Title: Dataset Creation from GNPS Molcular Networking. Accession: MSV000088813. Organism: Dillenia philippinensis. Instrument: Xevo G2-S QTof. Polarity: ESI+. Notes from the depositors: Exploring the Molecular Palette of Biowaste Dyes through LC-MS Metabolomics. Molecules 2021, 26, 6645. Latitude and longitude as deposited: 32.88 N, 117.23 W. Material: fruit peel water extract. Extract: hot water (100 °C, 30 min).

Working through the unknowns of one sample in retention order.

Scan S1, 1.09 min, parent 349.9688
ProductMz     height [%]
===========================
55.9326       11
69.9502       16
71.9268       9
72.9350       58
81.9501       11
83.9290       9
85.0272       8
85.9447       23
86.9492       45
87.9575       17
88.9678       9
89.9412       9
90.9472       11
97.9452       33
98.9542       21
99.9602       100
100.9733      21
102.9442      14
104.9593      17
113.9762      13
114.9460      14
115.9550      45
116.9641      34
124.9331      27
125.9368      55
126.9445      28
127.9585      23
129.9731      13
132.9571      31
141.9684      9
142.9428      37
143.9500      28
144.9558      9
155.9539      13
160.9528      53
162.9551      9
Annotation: Likely inorganic or metal-containing ion. This scan alone may not settle the call.

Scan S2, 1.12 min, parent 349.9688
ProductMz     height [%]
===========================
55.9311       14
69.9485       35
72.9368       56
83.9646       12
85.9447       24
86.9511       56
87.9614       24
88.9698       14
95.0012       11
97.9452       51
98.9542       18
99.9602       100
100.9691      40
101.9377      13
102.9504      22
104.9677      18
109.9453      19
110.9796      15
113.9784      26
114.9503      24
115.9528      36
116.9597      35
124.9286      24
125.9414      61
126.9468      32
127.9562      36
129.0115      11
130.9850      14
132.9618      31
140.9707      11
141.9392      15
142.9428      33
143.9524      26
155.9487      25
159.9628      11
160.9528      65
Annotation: Likely inorganic or metal-containing ion. This scan alone may not settle the call.

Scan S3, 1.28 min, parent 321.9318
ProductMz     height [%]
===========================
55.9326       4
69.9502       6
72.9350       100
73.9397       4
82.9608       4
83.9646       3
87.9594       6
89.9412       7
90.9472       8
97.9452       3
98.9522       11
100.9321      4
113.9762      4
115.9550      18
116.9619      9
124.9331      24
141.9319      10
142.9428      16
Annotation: Likely inorganic or metal-containing ion.

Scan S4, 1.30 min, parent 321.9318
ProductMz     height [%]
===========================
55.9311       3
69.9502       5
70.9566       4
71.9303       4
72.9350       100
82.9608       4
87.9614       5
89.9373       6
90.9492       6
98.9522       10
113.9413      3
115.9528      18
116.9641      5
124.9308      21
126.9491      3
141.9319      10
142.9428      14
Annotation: Likely inorganic or metal-containing ion.

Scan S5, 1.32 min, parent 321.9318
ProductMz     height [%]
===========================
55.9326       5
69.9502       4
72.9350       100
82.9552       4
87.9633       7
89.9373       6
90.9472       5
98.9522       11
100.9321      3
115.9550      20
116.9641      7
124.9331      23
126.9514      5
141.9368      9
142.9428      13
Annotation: Likely inorganic or metal-containing ion.

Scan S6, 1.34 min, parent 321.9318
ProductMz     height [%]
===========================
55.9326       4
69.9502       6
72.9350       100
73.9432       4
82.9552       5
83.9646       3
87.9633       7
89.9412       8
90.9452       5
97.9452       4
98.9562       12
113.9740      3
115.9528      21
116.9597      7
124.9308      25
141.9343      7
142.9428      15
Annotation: Likely inorganic or metal-containing ion.

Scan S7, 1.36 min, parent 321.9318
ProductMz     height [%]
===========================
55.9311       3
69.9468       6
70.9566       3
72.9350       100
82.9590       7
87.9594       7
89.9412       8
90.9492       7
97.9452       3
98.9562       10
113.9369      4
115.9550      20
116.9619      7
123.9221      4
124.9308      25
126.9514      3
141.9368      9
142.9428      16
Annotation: Likely inorganic or metal-containing ion.

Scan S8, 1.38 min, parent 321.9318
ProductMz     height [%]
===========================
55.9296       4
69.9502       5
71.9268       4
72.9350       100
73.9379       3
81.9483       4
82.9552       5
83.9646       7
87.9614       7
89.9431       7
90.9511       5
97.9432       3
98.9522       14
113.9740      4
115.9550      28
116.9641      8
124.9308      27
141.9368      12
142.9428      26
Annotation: Likely inorganic or metal-containing ion.

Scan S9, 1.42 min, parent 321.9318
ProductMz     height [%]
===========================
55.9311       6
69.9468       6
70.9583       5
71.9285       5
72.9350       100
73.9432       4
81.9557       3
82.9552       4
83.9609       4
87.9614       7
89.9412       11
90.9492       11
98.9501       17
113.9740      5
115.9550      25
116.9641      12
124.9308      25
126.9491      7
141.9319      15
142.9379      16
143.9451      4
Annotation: Likely inorganic or metal-containing ion.

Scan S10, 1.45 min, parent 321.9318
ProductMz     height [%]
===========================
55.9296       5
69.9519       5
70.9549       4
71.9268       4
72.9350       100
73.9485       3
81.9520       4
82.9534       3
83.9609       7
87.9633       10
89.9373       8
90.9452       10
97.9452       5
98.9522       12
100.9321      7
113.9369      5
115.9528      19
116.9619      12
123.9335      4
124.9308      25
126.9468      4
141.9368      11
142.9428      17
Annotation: Likely inorganic or metal-containing ion.

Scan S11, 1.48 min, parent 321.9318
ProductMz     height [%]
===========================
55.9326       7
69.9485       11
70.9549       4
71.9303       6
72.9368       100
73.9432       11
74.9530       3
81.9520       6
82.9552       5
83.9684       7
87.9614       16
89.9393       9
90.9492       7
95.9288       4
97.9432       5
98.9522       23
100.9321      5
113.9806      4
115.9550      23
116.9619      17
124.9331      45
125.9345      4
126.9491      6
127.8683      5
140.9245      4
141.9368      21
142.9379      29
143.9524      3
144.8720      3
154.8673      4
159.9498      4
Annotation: Likely inorganic or metal-containing ion.

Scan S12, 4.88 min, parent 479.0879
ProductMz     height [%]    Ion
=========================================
68.9952       7             C3HO2+
71.0118       6             C3H3O2+
73.0276       7             C3H5O2+
85.0253       20
95.0112       6             C5H3O2+
109.0289      9             C6H5O2+
111.0076      9             C5H3O3+
113.0258      8
117.0725      3
121.0306      11
127.0506      4
137.0220      59            C7H5O3+
138.0273      5
145.0642      5             C10H9O+
149.0239      5             C8H5O3+
153.0166      90            C7H5O4+
154.0205      4
155.0532      9
161.0592      5             C10H9O2+
163.0413      9
165.0172      29            C8H5O4+
166.0253      4
173.0609      10
183.0442      11            C12H7O2+
187.0381      7             C11H7O3+
201.0557      27            C12H9O3+
219.0666      4
228.0418      6
229.0502      78            C13H9O4+
230.0577      5
247.0664      6
257.0448      28            C14H9O5+
274.0536      7
285.0445      7
303.0517      100
304.0641      8
Annotation: The ion is C21H19O13+.

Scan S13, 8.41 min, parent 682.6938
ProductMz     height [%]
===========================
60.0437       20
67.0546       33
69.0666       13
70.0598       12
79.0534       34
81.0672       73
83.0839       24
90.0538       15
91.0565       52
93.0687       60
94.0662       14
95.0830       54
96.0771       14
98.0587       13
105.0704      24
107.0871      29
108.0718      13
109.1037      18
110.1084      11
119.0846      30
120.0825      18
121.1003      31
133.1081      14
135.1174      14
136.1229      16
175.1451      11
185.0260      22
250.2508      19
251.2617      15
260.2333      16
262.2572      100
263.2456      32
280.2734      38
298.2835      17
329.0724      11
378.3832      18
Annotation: Likely inorganic or metal-containing ion. This scan alone may not settle the call.
